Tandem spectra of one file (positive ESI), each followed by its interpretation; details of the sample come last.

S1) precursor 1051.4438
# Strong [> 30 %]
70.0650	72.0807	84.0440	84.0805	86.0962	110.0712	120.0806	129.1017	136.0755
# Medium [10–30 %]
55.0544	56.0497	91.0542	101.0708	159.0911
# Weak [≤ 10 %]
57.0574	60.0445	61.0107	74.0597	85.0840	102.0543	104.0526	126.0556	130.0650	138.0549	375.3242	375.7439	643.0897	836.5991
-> Small ions: 159.0911 C10H11N2+, 138.0549 C7H8NO2+, 136.0755 C8H10NO+, 130.0650 C9H8N+, 120.0806 C8H10N+, 102.0543 C4H8NO2+, 101.0708 C4H9N2O+, 91.0542 C7H7+, 86.0962 C5H12N+, 84.0805 C5H10N+, 84.0440 C4H6NO+, 74.0597 C3H8NO+, 72.0807 C4H10N+, 70.0650 C4H8N+, 60.0445 C2H6NO+, 56.0497 C3H6N+, 55.0544 C4H7+. Often a marker: 136.0755 (tyrosine immonium), 120.0806 (phenylalanine immonium), 86.0962 (leucine or isoleucine immonium); isomers are possible. Retention time: 5.8 min.

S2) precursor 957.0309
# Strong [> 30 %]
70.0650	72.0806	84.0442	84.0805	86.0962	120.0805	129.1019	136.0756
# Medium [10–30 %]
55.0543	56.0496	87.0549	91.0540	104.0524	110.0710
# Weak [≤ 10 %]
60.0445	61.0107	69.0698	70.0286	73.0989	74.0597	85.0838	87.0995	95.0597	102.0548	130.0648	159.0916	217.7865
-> Small ions: 159.0916 C10H11N2+, 136.0756 C8H10NO+, 130.0648 C9H8N+, 129.1019 C6H13N2O+, 120.0805 C8H10N+, 110.0710 C5H8N3+, 102.0548 C4H8NO2+, 91.0540 C7H7+, 87.0549 C3H7N2O+, 86.0962 C5H12N+, 84.0805 C5H10N+, 84.0442 C4H6NO+, 74.0597 C3H8NO+, 72.0806 C4H10N+, 70.0650 C4H8N+, 69.0698 C5H9+, 60.0445 C2H6NO+, 56.0496 C3H6N+, 55.0543 C4H7+. Often a marker: 136.0756 (tyrosine immonium), 120.0805 (phenylalanine immonium), 110.0710 (histidine immonium); isomers are possible. Retention time: 5.7 min.

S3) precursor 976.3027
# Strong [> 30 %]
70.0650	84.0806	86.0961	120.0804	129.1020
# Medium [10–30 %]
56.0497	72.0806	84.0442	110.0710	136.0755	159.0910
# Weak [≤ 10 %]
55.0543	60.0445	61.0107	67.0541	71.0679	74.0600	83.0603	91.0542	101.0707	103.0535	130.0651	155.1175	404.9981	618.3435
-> Small ions: 159.0910 C10H11N2+, 155.1175 C8H15N2O+, 136.0755 C8H10NO+, 130.0651 C9H8N+, 129.1020 C6H13N2O+, 120.0804 C8H10N+, 110.0710 C5H8N3+, 103.0535 C8H7+, 101.0707 C4H9N2O+, 91.0542 C7H7+, 86.0961 C5H12N+, 84.0806 C5H10N+, 84.0442 C4H6NO+, 83.0603 C4H7N2+, 74.0600 C3H8NO+, 72.0806 C4H10N+, 70.0650 C4H8N+, 60.0445 C2H6NO+, 56.0497 C3H6N+, 55.0543 C4H7+. Often a marker: 136.0755 (tyrosine immonium), 120.0804 (phenylalanine immonium), 110.0710 (histidine immonium); isomers are possible. Retention time: 5.6 min.

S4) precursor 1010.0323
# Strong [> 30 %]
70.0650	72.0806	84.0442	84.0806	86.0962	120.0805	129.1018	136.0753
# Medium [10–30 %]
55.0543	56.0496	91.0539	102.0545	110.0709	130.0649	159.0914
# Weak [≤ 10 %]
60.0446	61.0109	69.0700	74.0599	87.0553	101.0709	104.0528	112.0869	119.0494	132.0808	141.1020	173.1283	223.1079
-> Small ions: 173.1283 C8H17N2O2+, 159.0914 C10H11N2+, 141.1020 C7H13N2O+, 136.0753 C8H10NO+, 132.0808 C9H10N+, 130.0649 C9H8N+, 120.0805 C8H10N+, 110.0709 C5H8N3+, 102.0545 C4H8NO2+, 101.0709 C4H9N2O+, 91.0539 C7H7+, 87.0553 C3H7N2O+, 86.0962 C5H12N+, 84.0806 C5H10N+, 84.0442 C4H6NO+, 74.0599 C3H8NO+, 72.0806 C4H10N+, 70.0650 C4H8N+, 69.0700 C5H9+, 60.0446 C2H6NO+, 56.0496 C3H6N+, 55.0543 C4H7+. Often a marker: 159.0914 (tryptophan immonium), 136.0753 (tyrosine immonium), 130.0649 (indole methylene); isomers are possible. Retention time: 5.8 min.

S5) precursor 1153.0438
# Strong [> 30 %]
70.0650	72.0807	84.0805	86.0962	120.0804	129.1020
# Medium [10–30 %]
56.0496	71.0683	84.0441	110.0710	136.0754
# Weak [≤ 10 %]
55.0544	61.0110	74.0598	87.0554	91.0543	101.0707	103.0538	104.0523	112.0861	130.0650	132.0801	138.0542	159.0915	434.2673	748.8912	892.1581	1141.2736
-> Small ions: 159.0915 C10H11N2+, 136.0754 C8H10NO+, 132.0801 C9H10N+, 130.0650 C9H8N+, 129.1020 C6H13N2O+, 120.0804 C8H10N+, 112.0861 C5H10N3+, 110.0710 C5H8N3+, 103.0538 C8H7+, 101.0707 C4H9N2O+, 91.0543 C7H7+, 87.0554 C3H7N2O+, 86.0962 C5H12N+, 84.0805 C5H10N+, 84.0441 C4H6NO+, 74.0598 C3H8NO+, 72.0807 C4H10N+, 70.0650 C4H8N+, 56.0496 C3H6N+, 55.0544 C4H7+. Often a marker: 136.0754 (tyrosine immonium), 120.0804 (phenylalanine immonium), 110.0710 (histidine immonium); isomers are possible. Retention time: 5.8 min.

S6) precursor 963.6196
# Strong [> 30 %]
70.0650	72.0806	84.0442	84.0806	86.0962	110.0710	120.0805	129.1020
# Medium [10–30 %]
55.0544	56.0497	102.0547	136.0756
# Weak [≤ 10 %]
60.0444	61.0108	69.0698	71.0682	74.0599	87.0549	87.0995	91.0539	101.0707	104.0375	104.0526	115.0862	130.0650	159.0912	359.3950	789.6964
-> Small ions: 159.0912 C10H11N2+, 136.0756 C8H10NO+, 130.0650 C9H8N+, 129.1020 C6H13N2O+, 120.0805 C8H10N+, 115.0862 C5H11N2O+, 110.0710 C5H8N3+, 102.0547 C4H8NO2+, 101.0707 C4H9N2O+, 91.0539 C7H7+, 87.0549 C3H7N2O+, 86.0962 C5H12N+, 84.0806 C5H10N+, 84.0442 C4H6NO+, 74.0599 C3H8NO+, 72.0806 C4H10N+, 70.0650 C4H8N+, 69.0698 C5H9+, 60.0444 C2H6NO+, 56.0497 C3H6N+, 55.0544 C4H7+. Often a marker: 136.0756 (tyrosine immonium), 120.0805 (phenylalanine immonium), 110.0710 (histidine immonium); isomers are possible. Retention time: 5.6 min.

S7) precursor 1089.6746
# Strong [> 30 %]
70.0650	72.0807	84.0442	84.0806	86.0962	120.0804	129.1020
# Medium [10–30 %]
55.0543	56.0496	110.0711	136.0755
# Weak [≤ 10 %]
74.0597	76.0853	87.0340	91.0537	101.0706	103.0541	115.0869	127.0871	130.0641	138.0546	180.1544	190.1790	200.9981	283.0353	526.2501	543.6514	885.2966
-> Small ions: 138.0546 C7H8NO2+, 136.0755 C8H10NO+, 130.0641 C9H8N+, 129.1020 C6H13N2O+, 127.0871 C6H11N2O+, 120.0804 C8H10N+, 115.0869 C5H11N2O+, 110.0711 C5H8N3+, 103.0541 C8H7+, 101.0706 C4H9N2O+, 91.0537 C7H7+, 86.0962 C5H12N+, 84.0806 C5H10N+, 84.0442 C4H6NO+, 74.0597 C3H8NO+, 72.0807 C4H10N+, 70.0650 C4H8N+, 56.0496 C3H6N+, 55.0543 C4H7+. Often a marker: 136.0755 (tyrosine immonium), 120.0804 (phenylalanine immonium), 110.0711 (histidine immonium); isomers are possible. Retention time: 5.7 min.

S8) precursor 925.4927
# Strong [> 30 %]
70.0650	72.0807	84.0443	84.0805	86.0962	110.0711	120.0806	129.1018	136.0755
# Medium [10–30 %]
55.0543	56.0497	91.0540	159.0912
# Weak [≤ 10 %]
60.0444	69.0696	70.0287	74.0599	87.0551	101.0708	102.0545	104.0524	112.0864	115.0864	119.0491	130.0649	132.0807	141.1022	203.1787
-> Small ions: 159.0912 C10H11N2+, 141.1022 C7H13N2O+, 136.0755 C8H10NO+, 132.0807 C9H10N+, 130.0649 C9H8N+, 120.0806 C8H10N+, 115.0864 C5H11N2O+, 112.0864 C5H10N3+, 110.0711 C5H8N3+, 102.0545 C4H8NO2+, 101.0708 C4H9N2O+, 91.0540 C7H7+, 87.0551 C3H7N2O+, 86.0962 C5H12N+, 84.0805 C5H10N+, 84.0443 C4H6NO+, 74.0599 C3H8NO+, 72.0807 C4H10N+, 70.0650 C4H8N+, 70.0287 C3H4NO+, 69.0696 C5H9+, 60.0444 C2H6NO+, 56.0497 C3H6N+, 55.0543 C4H7+. Often a marker: 159.0912 (tryptophan immonium), 136.0755 (tyrosine immonium), 120.0806 (phenylalanine immonium); isomers are possible. Retention time: 5.6 min.

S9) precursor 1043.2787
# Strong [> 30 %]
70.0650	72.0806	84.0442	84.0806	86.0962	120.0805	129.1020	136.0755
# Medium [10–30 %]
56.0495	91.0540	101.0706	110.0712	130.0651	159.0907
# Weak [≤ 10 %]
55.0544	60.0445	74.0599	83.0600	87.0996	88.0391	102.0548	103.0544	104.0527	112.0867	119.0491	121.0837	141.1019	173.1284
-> Small ions: 159.0907 C10H11N2+, 141.1019 C7H13N2O+, 136.0755 C8H10NO+, 130.0651 C9H8N+, 129.1020 C6H13N2O+, 120.0805 C8H10N+, 112.0867 C5H10N3+, 103.0544 C8H7+, 102.0548 C4H8NO2+, 101.0706 C4H9N2O+, 91.0540 C7H7+, 88.0391 C3H6NO2+, 86.0962 C5H12N+, 84.0806 C5H10N+, 84.0442 C4H6NO+, 83.0600 C4H7N2+, 74.0599 C3H8NO+, 72.0806 C4H10N+, 70.0650 C4H8N+, 60.0445 C2H6NO+, 56.0495 C3H6N+, 55.0544 C4H7+. Often a marker: 159.0907 (tryptophan immonium), 136.0755 (tyrosine immonium), 120.0805 (phenylalanine immonium); isomers are possible. Retention time: 5.8 min.

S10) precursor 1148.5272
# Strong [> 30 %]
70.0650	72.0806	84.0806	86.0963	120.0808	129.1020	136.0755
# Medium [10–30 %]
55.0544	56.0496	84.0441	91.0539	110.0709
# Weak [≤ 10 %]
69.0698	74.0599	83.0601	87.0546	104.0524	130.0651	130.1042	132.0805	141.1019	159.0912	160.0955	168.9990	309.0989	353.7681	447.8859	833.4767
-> Small ions: 159.0912 C10H11N2+, 141.1019 C7H13N2O+, 136.0755 C8H10NO+, 132.0805 C9H10N+, 130.0651 C9H8N+, 129.1020 C6H13N2O+, 120.0808 C8H10N+, 110.0709 C5H8N3+, 91.0539 C7H7+, 86.0963 C5H12N+, 84.0806 C5H10N+, 84.0441 C4H6NO+, 74.0599 C3H8NO+, 72.0806 C4H10N+, 70.0650 C4H8N+, 69.0698 C5H9+, 56.0496 C3H6N+, 55.0544 C4H7+. Often a marker: 136.0755 (tyrosine immonium), 120.0808 (phenylalanine immonium), 110.0709 (histidine immonium); isomers are possible. Retention time: 5.8 min.

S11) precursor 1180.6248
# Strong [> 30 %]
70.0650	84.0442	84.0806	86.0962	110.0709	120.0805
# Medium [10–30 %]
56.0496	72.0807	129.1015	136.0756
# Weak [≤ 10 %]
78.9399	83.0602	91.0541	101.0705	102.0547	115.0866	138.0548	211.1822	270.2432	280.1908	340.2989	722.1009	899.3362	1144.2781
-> Small ions: 138.0548 C7H8NO2+, 136.0756 C8H10NO+, 120.0805 C8H10N+, 115.0866 C5H11N2O+, 110.0709 C5H8N3+, 102.0547 C4H8NO2+, 101.0705 C4H9N2O+, 91.0541 C7H7+, 86.0962 C5H12N+, 84.0806 C5H10N+, 84.0442 C4H6NO+, 83.0602 C4H7N2+, 72.0807 C4H10N+, 70.0650 C4H8N+, 56.0496 C3H6N+. Often a marker: 136.0756 (tyrosine immonium), 120.0805 (phenylalanine immonium), 110.0709 (histidine immonium); isomers are possible. Retention time: 5.6 min.

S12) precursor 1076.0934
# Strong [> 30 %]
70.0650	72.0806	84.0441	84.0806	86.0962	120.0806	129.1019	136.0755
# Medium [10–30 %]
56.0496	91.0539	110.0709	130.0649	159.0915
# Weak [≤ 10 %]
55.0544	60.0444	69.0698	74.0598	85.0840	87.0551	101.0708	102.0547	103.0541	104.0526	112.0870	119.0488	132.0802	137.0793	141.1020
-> Small ions: 159.0915 C10H11N2+, 141.1020 C7H13N2O+, 136.0755 C8H10NO+, 132.0802 C9H10N+, 130.0649 C9H8N+, 129.1019 C6H13N2O+, 120.0806 C8H10N+, 110.0709 C5H8N3+, 103.0541 C8H7+, 102.0547 C4H8NO2+, 101.0708 C4H9N2O+, 91.0539 C7H7+, 87.0551 C3H7N2O+, 86.0962 C5H12N+, 84.0806 C5H10N+, 84.0441 C4H6NO+, 74.0598 C3H8NO+, 72.0806 C4H10N+, 70.0650 C4H8N+, 69.0698 C5H9+, 60.0444 C2H6NO+, 56.0496 C3H6N+, 55.0544 C4H7+. Often a marker: 136.0755 (tyrosine immonium), 120.0806 (phenylalanine immonium), 110.0709 (histidine immonium); isomers are possible. Retention time: 5.5 min.

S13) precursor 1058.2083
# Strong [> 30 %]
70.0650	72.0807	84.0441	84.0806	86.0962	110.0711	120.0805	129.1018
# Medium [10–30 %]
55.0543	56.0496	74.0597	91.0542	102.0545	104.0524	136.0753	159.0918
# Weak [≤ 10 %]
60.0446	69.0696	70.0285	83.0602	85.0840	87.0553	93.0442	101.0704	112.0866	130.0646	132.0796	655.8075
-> Small ions: 159.0918 C10H11N2+, 136.0753 C8H10NO+, 130.0646 C9H8N+, 120.0805 C8H10N+, 112.0866 C5H10N3+, 110.0711 C5H8N3+, 102.0545 C4H8NO2+, 101.0704 C4H9N2O+, 93.0442 C5H5N2+, 91.0542 C7H7+, 87.0553 C3H7N2O+, 86.0962 C5H12N+, 84.0806 C5H10N+, 84.0441 C4H6NO+, 83.0602 C4H7N2+, 74.0597 C3H8NO+, 72.0807 C4H10N+, 70.0650 C4H8N+, 70.0285 C3H4NO+, 69.0696 C5H9+, 60.0446 C2H6NO+, 56.0496 C3H6N+, 55.0543 C4H7+. Often a marker: 159.0918 (tryptophan immonium), 136.0753 (tyrosine immonium), 120.0805 (phenylalanine immonium); isomers are possible. Retention time: 5.5 min.

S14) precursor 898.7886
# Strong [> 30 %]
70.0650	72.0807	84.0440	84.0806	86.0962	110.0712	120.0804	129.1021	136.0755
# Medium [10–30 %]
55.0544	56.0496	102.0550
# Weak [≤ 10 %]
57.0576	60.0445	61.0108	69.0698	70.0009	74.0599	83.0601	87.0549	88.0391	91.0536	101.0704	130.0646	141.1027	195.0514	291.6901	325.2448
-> Small ions: 141.1027 C7H13N2O+, 136.0755 C8H10NO+, 130.0646 C9H8N+, 129.1021 C6H13N2O+, 120.0804 C8H10N+, 102.0550 C4H8NO2+, 101.0704 C4H9N2O+, 91.0536 C7H7+, 88.0391 C3H6NO2+, 87.0549 C3H7N2O+, 86.0962 C5H12N+, 84.0806 C5H10N+, 84.0440 C4H6NO+, 83.0601 C4H7N2+, 74.0599 C3H8NO+, 72.0807 C4H10N+, 70.0650 C4H8N+, 69.0698 C5H9+, 60.0445 C2H6NO+, 56.0496 C3H6N+, 55.0544 C4H7+. Often a marker: 136.0755 (tyrosine immonium), 120.0804 (phenylalanine immonium), 86.0962 (leucine or isoleucine immonium); isomers are possible. Retention time: 5.7 min.

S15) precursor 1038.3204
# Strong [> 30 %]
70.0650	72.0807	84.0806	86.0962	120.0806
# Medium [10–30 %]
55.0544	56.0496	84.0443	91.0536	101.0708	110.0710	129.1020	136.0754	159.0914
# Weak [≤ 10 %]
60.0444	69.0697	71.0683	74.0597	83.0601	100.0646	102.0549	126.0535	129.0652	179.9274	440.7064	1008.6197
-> Small ions: 159.0914 C10H11N2+, 136.0754 C8H10NO+, 129.1020 C6H13N2O+, 129.0652 C5H9N2O2+, 120.0806 C8H10N+, 110.0710 C5H8N3+, 102.0549 C4H8NO2+, 101.0708 C4H9N2O+, 91.0536 C7H7+, 86.0962 C5H12N+, 84.0806 C5H10N+, 84.0443 C4H6NO+, 74.0597 C3H8NO+, 72.0807 C4H10N+, 70.0650 C4H8N+, 69.0697 C5H9+, 60.0444 C2H6NO+, 56.0496 C3H6N+, 55.0544 C4H7+. Often a marker: 136.0754 (tyrosine immonium), 120.0806 (phenylalanine immonium), 110.0710 (histidine immonium); isomers are possible. Retention time: 5.6 min.

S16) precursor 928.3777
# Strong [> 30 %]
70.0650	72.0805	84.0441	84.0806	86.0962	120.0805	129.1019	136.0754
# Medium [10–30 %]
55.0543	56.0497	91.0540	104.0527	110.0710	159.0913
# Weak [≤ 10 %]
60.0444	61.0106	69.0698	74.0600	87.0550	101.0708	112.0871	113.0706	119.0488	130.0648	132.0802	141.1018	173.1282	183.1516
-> Small ions: 173.1282 C8H17N2O2+, 159.0913 C10H11N2+, 136.0754 C8H10NO+, 132.0802 C9H10N+, 130.0648 C9H8N+, 129.1019 C6H13N2O+, 120.0805 C8H10N+, 113.0706 C5H9N2O+, 110.0710 C5H8N3+, 101.0708 C4H9N2O+, 91.0540 C7H7+, 87.0550 C3H7N2O+, 86.0962 C5H12N+, 84.0806 C5H10N+, 84.0441 C4H6NO+, 74.0600 C3H8NO+, 72.0805 C4H10N+, 70.0650 C4H8N+, 69.0698 C5H9+, 60.0444 C2H6NO+, 56.0497 C3H6N+, 55.0543 C4H7+. Often a marker: 136.0754 (tyrosine immonium), 120.0805 (phenylalanine immonium), 110.0710 (histidine immonium); isomers are possible. Retention time: 5.6 min.

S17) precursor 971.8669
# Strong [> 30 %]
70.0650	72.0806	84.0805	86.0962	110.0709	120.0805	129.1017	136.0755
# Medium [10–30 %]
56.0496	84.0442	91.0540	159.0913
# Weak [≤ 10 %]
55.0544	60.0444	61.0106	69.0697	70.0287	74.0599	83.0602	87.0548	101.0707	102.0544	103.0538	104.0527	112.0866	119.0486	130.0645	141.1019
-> Small ions: 159.0913 C10H11N2+, 141.1019 C7H13N2O+, 136.0755 C8H10NO+, 130.0645 C9H8N+, 120.0805 C8H10N+, 110.0709 C5H8N3+, 102.0544 C4H8NO2+, 101.0707 C4H9N2O+, 91.0540 C7H7+, 87.0548 C3H7N2O+, 86.0962 C5H12N+, 84.0805 C5H10N+, 84.0442 C4H6NO+, 83.0602 C4H7N2+, 74.0599 C3H8NO+, 72.0806 C4H10N+, 70.0650 C4H8N+, 69.0697 C5H9+, 56.0496 C3H6N+, 55.0544 C4H7+. Often a marker: 136.0755 (tyrosine immonium), 120.0805 (phenylalanine immonium), 110.0709 (histidine immonium); isomers are possible. Retention time: 5.6 min.

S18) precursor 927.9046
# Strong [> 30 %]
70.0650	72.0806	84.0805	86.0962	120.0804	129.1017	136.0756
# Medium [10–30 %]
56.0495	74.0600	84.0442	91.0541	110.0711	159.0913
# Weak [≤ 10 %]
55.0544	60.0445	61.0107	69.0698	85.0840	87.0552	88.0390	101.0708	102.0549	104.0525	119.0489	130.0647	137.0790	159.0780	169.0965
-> Small ions: 159.0913 C10H11N2+, 136.0756 C8H10NO+, 130.0647 C9H8N+, 120.0804 C8H10N+, 110.0711 C5H8N3+, 102.0549 C4H8NO2+, 101.0708 C4H9N2O+, 91.0541 C7H7+, 88.0390 C3H6NO2+, 86.0962 C5H12N+, 84.0805 C5H10N+, 84.0442 C4H6NO+, 74.0600 C3H8NO+, 72.0806 C4H10N+, 70.0650 C4H8N+, 69.0698 C5H9+, 56.0495 C3H6N+, 55.0544 C4H7+. Often a marker: 136.0756 (tyrosine immonium), 120.0804 (phenylalanine immonium), 110.0711 (histidine immonium); isomers are possible. Retention time: 5.6 min.

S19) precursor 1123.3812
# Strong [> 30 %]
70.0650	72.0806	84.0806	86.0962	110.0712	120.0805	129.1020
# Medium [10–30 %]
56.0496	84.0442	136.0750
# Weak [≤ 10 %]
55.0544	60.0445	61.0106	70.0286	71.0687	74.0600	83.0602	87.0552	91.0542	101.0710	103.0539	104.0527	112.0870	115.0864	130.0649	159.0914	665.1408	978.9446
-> Small ions: 159.0914 C10H11N2+, 130.0649 C9H8N+, 129.1020 C6H13N2O+, 120.0805 C8H10N+, 115.0864 C5H11N2O+, 101.0710 C4H9N2O+, 91.0542 C7H7+, 87.0552 C3H7N2O+, 86.0962 C5H12N+, 84.0806 C5H10N+, 84.0442 C4H6NO+, 83.0602 C4H7N2+, 74.0600 C3H8NO+, 72.0806 C4H10N+, 70.0650 C4H8N+, 60.0445 C2H6NO+, 56.0496 C3H6N+, 55.0544 C4H7+. Often a marker: 120.0805 (phenylalanine immonium), 86.0962 (leucine or isoleucine immonium), 84.0806 (lysine or pipecolate immonium); isomers are possible. Retention time: 5.7 min.

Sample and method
Organism or sample type: Mus musculus
Acquired on: Q Exactive
Method: Q Exactive
Material: feces
Strain: C57BL/6J
Study: Hyperglycemic Gut Antibiotic Resilience
